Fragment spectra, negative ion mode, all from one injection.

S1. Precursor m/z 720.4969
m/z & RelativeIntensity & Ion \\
59.013 & 23 & C2H3O2- \\
78.958 & 100 & O3P- \\
96.969 & 18 & H2O4P- \\
140.011 & 9 & C2H7NO4P- \\
152.995 & 30 &  \\
196.035 & 16 &  \\
196.896 & 8 &  \\
239.238 & 10 &  \\
257.227 & 11 & C19H29- \\
283.262 & 12 & C18H35O2- \\
301.005 & 12 &  \\
301.218 & 22 &  \\
303.232 & 15 & C20H31O2- \\
436.280 & 9 & C21H43NO6P- \\
-> Likely the lipid PE O-36:6 (C41H72NO7P, [M-H]-). (p = 0.79).

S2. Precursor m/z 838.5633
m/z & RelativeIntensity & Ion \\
59.013 & 56 & C2H3O2- \\
78.958 & 100 & O3P- \\
96.968 & 24 & H2O4P- \\
117.044 & 18 &  \\
152.995 & 27 &  \\
253.217 & 54 &  \\
255.232 & 51 & C16H31O2- \\
301.011 & 73 &  \\
303.232 & 31 & C20H31O2- \\
372.010 & 19 &  \\
573.191 & 19 &  \\
686.649 & 21 &  \\
787.847 & 22 &  \\
-> Likely the lipid PC 36:5 (C44H78NO8P, [M+CH3COO]-). (p = 0.71).

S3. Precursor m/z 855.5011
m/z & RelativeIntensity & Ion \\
61.988 & 20 &  \\
78.958 & 100 & O3P- \\
96.962 & 11 &  \\
96.968 & 67 & H2O4P- \\
100.902 & 13 &  \\
134.047 & 15 &  \\
152.994 & 67 &  \\
159.209 & 13 &  \\
241.012 & 14 &  \\
283.267 & 19 &  \\
301.027 & 37 &  \\
356.795 & 15 &  \\
495.434 & 14 &  \\
602.861 & 15 &  \\
-> Tentative composition C45H76O13P-. (p = 0.76).

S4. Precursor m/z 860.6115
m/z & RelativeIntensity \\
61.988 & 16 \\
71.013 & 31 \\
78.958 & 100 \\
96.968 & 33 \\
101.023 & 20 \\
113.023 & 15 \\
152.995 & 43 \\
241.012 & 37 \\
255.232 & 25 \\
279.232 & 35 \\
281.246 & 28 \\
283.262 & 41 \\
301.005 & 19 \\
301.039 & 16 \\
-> No confident match or formula.

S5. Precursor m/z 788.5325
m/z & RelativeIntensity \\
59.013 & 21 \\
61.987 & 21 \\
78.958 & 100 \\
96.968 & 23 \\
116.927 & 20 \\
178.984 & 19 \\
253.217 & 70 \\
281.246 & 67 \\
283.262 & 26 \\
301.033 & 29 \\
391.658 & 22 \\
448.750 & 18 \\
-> Tentative composition C42H77NO10P-. The selected precursor is its M+2 isotope peak. (p = 0.68).

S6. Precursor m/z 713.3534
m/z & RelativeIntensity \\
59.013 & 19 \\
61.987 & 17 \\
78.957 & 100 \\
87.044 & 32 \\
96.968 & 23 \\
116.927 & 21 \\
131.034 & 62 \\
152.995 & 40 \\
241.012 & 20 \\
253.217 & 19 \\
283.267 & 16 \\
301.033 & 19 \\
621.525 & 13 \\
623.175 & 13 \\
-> The ion is C32H58O15P-. A better scan would help confirm this. Some main peaks are unassigned, so the spectrum may be mixed.

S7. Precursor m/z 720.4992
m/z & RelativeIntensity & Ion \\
59.013 & 31 & C2H3O2- \\
61.987 & 16 &  \\
78.958 & 100 & O3P- \\
99.925 & 13 &  \\
116.927 & 33 &  \\
152.995 & 20 &  \\
181.019 & 12 &  \\
196.893 & 15 &  \\
210.225 & 11 &  \\
301.016 & 34 &  \\
301.218 & 21 &  \\
-> Tentative composition C41H71NO7P-. Class: Glycerophospholipids. A better scan would help confirm this. (p = 0.90).

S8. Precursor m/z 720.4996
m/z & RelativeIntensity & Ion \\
59.013 & 26 & C2H3O2- \\
61.987 & 39 &  \\
78.958 & 100 & O3P- \\
134.046 & 31 & C4H8NO4- \\
152.995 & 39 &  \\
177.006 & 25 &  \\
230.868 & 23 &  \\
264.901 & 22 &  \\
300.999 & 47 &  \\
301.039 & 33 &  \\
-> Tentative composition C41H71NO7P-. A better scan would help confirm this. (p = 0.79).

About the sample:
Species named by the depositors: Rattus norvegicus
Instrument: Thermo Q Exactive HF-X Orbitrap
Preparation in this study: Cells washed with PBS, quenched in methanol, extracted with methanol:water 4:1 by freeze-thaw, reconstituted in methanol:water 7:3. HSS T3 reversed-phase UPLC, Q Exactive HF-X, positive and negative ESI, full scan m/z 75-1000 with data-dependent MS2.
Method: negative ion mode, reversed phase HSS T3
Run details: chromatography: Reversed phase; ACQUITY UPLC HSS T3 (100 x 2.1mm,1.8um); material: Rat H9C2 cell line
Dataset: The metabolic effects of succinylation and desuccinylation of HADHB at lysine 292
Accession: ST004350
